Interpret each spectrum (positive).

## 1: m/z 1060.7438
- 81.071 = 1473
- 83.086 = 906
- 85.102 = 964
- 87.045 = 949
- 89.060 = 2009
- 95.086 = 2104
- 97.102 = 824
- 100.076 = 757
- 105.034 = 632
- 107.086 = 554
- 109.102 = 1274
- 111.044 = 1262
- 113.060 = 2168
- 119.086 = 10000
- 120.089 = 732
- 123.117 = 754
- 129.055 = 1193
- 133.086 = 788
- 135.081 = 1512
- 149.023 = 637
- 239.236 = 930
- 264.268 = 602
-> Small ions: 97.102 C7H13+, 89.060 C4H9O2+, 87.045 C4H7O2+, 85.102 C6H13+, 83.086 C6H11+, 81.071 C6H9+. No confident formula. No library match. Observed at 2907 s.

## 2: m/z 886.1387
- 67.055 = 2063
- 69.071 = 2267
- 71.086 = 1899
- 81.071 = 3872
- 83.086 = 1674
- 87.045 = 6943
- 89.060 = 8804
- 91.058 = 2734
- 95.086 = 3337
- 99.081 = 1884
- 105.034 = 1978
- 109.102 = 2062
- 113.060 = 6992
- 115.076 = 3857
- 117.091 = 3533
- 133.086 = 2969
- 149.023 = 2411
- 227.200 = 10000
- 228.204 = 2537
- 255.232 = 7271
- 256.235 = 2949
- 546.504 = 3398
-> Small ions: 89.060 C4H9O2+, 87.045 C4H7O2+, 83.086 C6H11+, 81.071 C6H9+, 71.086 C5H11+, 69.071 C5H9+, 67.055 C5H7+. No confident formula. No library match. Observed at 2898 s.

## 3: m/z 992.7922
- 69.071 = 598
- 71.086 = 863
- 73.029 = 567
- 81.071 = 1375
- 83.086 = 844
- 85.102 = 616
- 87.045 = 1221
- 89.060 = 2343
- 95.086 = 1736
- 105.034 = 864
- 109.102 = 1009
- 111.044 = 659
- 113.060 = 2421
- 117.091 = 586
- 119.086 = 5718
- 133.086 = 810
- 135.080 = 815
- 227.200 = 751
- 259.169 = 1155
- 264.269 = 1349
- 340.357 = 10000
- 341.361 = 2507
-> Small ions: 89.060 C4H9O2+, 87.045 C4H7O2+, 85.102 C6H13+, 83.086 C6H11+, 81.071 C6H9+, 73.029 C3H5O2+, 71.086 C5H11+, 69.071 C5H9+. No confident formula. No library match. Observed at 2907 s.

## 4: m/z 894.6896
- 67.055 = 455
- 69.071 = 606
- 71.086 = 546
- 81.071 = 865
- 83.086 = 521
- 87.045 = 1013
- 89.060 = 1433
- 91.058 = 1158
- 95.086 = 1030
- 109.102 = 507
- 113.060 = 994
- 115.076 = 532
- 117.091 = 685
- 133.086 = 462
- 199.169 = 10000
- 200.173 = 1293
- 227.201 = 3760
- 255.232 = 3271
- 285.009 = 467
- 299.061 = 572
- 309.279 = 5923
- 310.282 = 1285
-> Small ions: 89.060 C4H9O2+, 87.045 C4H7O2+, 83.086 C6H11+, 81.071 C6H9+, 71.086 C5H11+, 69.071 C5H9+. No confident formula. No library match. Observed at 2906 s.

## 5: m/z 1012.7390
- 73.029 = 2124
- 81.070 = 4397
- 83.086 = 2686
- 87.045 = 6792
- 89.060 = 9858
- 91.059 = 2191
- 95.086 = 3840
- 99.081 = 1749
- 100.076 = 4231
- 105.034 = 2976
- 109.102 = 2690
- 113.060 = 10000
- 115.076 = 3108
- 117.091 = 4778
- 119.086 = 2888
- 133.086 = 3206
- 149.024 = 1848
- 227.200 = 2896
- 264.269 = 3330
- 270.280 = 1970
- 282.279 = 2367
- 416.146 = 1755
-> Small ions: 89.060 C4H9O2+, 87.045 C4H7O2+, 83.086 C6H11+, 81.070 C6H9+, 73.029 C3H5O2+. No confident formula. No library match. Observed at 2899 s.

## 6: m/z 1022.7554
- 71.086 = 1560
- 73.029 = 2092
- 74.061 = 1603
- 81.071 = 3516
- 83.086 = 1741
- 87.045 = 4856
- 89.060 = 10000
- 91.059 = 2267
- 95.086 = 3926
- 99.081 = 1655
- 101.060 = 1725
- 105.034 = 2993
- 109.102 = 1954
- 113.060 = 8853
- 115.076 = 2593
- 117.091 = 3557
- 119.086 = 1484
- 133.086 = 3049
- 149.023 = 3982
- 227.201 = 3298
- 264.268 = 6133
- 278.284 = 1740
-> Best ion formula, uncertain: C51H108NO18+. The call may need more than this one scan. Confidence 0.56. Observed at 2897 s.
Annotated peaks: 71.086 = C5H11+ | 73.029 = C3H5O2+ | 81.071 = C6H9+ | 83.086 = C6H11+ | 87.045 = C4H7O2+ | 89.060 = C4H9O2+ | 95.086 = C7H11+ | 99.081 = C6H11O+ | 101.060 = C5H9O2+ | 105.034 = C7H5O+ | 109.102 = C8H13+ | 113.060 = C6H9O2+ | 115.076 = C6H11O2+ | 117.091 = C6H13O2+ | 119.086 = C9H11+ | 227.201 = C14H27O2+ | 264.268 = C18H34N+ | 278.284 = C19H36N+

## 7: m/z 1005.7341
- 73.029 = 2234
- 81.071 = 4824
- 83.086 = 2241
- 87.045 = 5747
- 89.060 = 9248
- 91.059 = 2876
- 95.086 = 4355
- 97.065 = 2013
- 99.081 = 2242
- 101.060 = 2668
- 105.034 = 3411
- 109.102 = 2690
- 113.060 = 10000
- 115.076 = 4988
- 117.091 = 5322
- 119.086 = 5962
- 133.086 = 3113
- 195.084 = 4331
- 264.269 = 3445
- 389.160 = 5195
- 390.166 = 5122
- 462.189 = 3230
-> Small ions: 89.060 C4H9O2+, 87.045 C4H7O2+, 83.086 C6H11+, 81.071 C6H9+, 73.029 C3H5O2+. No confident formula. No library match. Observed at 2904 s.

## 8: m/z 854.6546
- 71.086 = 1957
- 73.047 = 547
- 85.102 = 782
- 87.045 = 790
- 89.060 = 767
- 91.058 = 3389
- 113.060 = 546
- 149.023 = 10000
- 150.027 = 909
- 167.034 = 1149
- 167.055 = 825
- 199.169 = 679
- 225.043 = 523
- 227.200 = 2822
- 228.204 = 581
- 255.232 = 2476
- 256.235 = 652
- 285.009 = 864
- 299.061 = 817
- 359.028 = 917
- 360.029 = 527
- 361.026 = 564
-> Best ion formula, uncertain: C52H88NO8+. This ion alone may not settle the call. Confidence 0.66. Observed at 2906 s.
Annotated peaks: 71.086 = C5H11+ | 85.102 = C6H13+ | 87.045 = C4H7O2+ | 113.060 = C6H9O2+ | 167.034 = C8H7O4+ | 167.055 = C5H11O6+ | 199.169 = C12H23O2+ | 227.200 = C14H27O2+ | 255.232 = C16H31O2+

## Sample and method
Organism or sample type: Theonella swinhoei
Mass spectrometer: Q Exactive
Strain: yellow chemotype
Data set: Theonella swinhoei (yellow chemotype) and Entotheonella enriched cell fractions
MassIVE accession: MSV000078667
